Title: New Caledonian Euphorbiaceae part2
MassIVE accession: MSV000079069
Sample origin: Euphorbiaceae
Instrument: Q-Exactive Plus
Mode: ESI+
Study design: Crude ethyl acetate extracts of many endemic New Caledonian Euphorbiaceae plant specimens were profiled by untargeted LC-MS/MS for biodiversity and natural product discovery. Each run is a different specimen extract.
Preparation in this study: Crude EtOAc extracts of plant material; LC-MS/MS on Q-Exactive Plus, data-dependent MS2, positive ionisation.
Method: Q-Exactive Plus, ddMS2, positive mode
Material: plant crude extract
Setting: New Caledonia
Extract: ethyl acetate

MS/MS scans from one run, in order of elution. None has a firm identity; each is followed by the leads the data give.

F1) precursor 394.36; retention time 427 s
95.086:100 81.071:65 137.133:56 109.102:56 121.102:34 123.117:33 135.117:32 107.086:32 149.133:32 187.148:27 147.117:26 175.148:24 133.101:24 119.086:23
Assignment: Fragments with one fitting formula: 137.133 C10H17+, 119.086 C9H11+, 109.102 C8H13+, 107.086 C8H11+, 95.086 C7H11+, 81.071 C6H9+.

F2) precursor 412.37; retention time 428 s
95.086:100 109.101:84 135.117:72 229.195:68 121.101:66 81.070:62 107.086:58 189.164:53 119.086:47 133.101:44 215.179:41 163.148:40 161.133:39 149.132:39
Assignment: Fragments with one fitting formula: 119.086 C9H11+, 109.101 C8H13+, 107.086 C8H11+, 95.086 C7H11+, 81.070 C6H9+.

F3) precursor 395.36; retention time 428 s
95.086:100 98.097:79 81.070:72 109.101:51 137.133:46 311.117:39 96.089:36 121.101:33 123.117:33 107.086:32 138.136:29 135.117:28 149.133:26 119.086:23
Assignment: Fragments with one fitting formula: 137.133 C10H17+, 119.086 C9H11+, 109.101 C8H13+, 107.086 C8H11+, 98.097 C6H12N+, 95.086 C7H11+, 81.070 C6H9+.

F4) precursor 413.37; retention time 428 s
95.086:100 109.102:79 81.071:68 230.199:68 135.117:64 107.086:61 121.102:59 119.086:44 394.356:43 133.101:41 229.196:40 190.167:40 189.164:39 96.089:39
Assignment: Fragments with one fitting formula: 119.086 C9H11+, 109.102 C8H13+, 107.086 C8H11+, 95.086 C7H11+, 81.071 C6H9+.

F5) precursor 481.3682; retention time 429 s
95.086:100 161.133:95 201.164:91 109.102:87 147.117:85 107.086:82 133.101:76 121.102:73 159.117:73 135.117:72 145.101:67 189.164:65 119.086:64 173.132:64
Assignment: Fragments with one fitting formula: 119.086 C9H11+, 109.102 C8H13+, 107.086 C8H11+, 95.086 C7H11+.

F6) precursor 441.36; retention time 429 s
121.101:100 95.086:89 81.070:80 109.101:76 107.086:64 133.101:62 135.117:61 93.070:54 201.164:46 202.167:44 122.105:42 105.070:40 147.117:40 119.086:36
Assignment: Fragments with one fitting formula: 119.086 C9H11+, 109.101 C8H13+, 107.086 C8H11+, 105.070 C8H9+, 95.086 C7H11+, 93.070 C7H9+, 81.070 C6H9+.

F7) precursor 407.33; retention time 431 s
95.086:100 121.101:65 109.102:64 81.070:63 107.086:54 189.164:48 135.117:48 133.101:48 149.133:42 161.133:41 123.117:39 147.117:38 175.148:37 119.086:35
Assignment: Fragments with one fitting formula: 119.086 C9H11+, 109.102 C8H13+, 107.086 C8H11+, 95.086 C7H11+, 81.070 C6H9+.

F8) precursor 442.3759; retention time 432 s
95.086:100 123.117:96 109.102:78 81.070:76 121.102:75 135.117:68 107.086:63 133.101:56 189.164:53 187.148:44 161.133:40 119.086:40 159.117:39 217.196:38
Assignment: Ion formula C30H49O2+; adduct and structure open. The selected precursor is its M+1 isotope peak.

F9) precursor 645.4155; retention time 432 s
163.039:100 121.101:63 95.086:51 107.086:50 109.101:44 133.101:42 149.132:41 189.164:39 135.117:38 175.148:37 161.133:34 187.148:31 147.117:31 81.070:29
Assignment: Fragments with one fitting formula: 109.101 C8H13+, 107.086 C8H11+, 95.086 C7H11+, 81.070 C6H9+.

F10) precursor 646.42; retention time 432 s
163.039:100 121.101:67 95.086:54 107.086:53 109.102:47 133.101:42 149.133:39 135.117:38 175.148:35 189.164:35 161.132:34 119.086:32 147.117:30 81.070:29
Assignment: Fragments with one fitting formula: 119.086 C9H11+, 109.102 C8H13+, 107.086 C8H11+, 95.086 C7H11+, 81.070 C6H9+.

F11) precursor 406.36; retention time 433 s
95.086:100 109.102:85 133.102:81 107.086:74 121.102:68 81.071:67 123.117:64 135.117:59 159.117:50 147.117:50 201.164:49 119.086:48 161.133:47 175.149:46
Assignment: Fragments with one fitting formula: 119.086 C9H11+, 109.102 C8H13+, 107.086 C8H11+, 95.086 C7H11+, 81.071 C6H9+.

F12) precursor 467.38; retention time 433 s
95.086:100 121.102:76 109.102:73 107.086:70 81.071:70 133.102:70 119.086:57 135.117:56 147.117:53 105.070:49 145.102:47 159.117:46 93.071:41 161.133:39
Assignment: Best ion formula, uncertain: C32H49O2+. The selected precursor is its M+2 isotope peak.

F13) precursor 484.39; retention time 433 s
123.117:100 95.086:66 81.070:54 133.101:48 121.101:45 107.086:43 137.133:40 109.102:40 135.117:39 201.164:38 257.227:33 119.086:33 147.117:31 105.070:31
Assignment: Fragments with one fitting formula: 137.133 C10H17+, 119.086 C9H11+, 109.102 C8H13+, 107.086 C8H11+, 105.070 C8H9+, 95.086 C7H11+, 81.070 C6H9+.

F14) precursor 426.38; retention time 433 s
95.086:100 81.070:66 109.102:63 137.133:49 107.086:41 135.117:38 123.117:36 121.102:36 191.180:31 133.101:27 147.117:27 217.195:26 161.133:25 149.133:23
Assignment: Fragments with one fitting formula: 137.133 C10H17+, 109.102 C8H13+, 107.086 C8H11+, 95.086 C7H11+, 81.070 C6H9+.

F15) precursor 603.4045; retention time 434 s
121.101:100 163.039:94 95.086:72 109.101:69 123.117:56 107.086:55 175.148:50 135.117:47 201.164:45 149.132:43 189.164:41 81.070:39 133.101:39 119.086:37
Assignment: Fragments with one fitting formula: 119.086 C9H11+, 109.101 C8H13+, 107.086 C8H11+, 95.086 C7H11+, 81.070 C6H9+.

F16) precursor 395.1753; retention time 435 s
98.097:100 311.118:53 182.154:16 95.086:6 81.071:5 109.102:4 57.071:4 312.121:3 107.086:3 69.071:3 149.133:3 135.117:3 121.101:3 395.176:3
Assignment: Fragments with one fitting formula: 98.097 C6H12N+, 95.086 C7H11+, 81.071 C6H9+.

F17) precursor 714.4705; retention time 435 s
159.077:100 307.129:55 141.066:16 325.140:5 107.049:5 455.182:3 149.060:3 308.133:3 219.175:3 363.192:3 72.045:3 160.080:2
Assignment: Fragments with one fitting formula: 159.077 C6H11N2O3+, 141.066 C6H9N2O2+.

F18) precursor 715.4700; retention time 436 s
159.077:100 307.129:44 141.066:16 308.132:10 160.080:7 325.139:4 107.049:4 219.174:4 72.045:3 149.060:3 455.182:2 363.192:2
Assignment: [M+NH4]+ of C40H60N2O8; best candidate, uncertain: Antioxidant 697, CC(C)(C)c1cc(CCC(=O)OCCNC(=O)C(=O)NCCOC(=O)CCc2cc(C(C)(C)C)c(O)c(C(C)(C)C)c2)cc(C(C)(C)C)c1O. The selected precursor is its M+1 isotope peak.

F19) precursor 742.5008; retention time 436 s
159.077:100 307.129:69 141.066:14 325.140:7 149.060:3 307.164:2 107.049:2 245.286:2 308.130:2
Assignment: Fragments with one fitting formula: 159.077 C6H11N2O3+, 141.066 C6H9N2O2+.

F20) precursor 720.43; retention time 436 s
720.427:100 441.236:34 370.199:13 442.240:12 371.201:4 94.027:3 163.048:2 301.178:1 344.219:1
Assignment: Tentatively Antioxidant 697, CC(C)(C)c1cc(CCC(=O)OCCNC(=O)C(=O)NCCOC(=O)CCc2cc(C(C)(C)C)c(O)c(C(C)(C)C)c2)cc(C(C)(C)C)c1O or a related isomer (C40H60N2O8, [M+Na]+). The selected precursor is its M+1 isotope peak.

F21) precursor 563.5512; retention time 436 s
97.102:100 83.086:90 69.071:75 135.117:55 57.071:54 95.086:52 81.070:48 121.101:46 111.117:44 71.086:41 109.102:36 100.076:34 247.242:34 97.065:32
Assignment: Fragments with one fitting formula: 111.117 C8H15+, 109.102 C8H13+, 100.076 C5H10NO+, 97.102 C7H13+, 97.065 C6H9O+, 95.086 C7H11+, 83.086 C6H11+, 81.070 C6H9+, 71.086 C5H11+, 69.071 C5H9+, 57.071 C4H9+.

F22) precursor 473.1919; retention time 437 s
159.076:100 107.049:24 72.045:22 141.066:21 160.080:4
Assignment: Fragments with one fitting formula: 159.076 C6H11N2O3+, 141.066 C6H9N2O2+, 107.049 C7H7O+, 72.045 C3H6NO+.

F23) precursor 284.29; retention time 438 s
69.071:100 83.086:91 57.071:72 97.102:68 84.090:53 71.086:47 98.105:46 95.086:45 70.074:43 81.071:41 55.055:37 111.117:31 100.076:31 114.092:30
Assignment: Fragments with one fitting formula: 83.086 C6H11+, 81.071 C6H9+, 71.086 C5H11+, 69.071 C5H9+, 57.071 C4H9+, 55.055 C4H7+.

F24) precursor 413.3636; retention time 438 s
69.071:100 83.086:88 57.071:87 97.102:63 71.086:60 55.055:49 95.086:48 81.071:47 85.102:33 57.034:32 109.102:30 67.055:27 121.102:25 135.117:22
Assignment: Fragments with one fitting formula: 109.102 C8H13+, 97.102 C7H13+, 95.086 C7H11+, 85.102 C6H13+, 83.086 C6H11+, 81.071 C6H9+, 71.086 C5H11+, 69.071 C5H9+, 67.055 C5H7+, 57.071 C4H9+, 57.034 C3H5O+, 55.055 C4H7+.

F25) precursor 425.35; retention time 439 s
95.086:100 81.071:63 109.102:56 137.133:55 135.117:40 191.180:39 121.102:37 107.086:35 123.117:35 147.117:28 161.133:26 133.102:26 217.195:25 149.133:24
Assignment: Fragments with one fitting formula: 137.133 C10H17+, 109.102 C8H13+, 107.086 C8H11+, 95.086 C7H11+, 81.071 C6H9+.

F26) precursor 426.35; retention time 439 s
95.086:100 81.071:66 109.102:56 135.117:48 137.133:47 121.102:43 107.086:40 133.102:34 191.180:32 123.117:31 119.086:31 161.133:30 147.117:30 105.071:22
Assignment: Fragments with one fitting formula: 137.133 C10H17+, 119.086 C9H11+, 109.102 C8H13+, 107.086 C8H11+, 105.071 C8H9+, 95.086 C7H11+, 81.071 C6H9+.

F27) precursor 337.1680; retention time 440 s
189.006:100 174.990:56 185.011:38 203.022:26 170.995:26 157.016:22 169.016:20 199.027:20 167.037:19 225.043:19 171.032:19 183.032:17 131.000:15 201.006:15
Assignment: Probably not a sample metabolite as such: nickel adduct ion, NiC15H35O2S+.

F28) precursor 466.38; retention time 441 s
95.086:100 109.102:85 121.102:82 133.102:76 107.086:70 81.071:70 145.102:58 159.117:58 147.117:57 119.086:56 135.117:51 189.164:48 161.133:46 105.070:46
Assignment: Fragments with one fitting formula: 119.086 C9H11+, 109.102 C8H13+, 107.086 C8H11+, 105.070 C8H9+, 95.086 C7H11+, 81.071 C6H9+.

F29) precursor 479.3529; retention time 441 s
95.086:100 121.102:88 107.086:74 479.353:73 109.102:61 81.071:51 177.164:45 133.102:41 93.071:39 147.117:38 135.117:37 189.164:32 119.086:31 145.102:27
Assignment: Fragments with one fitting formula: 119.086 C9H11+, 109.102 C8H13+, 107.086 C8H11+, 95.086 C7H11+, 93.071 C7H9+, 81.071 C6H9+.
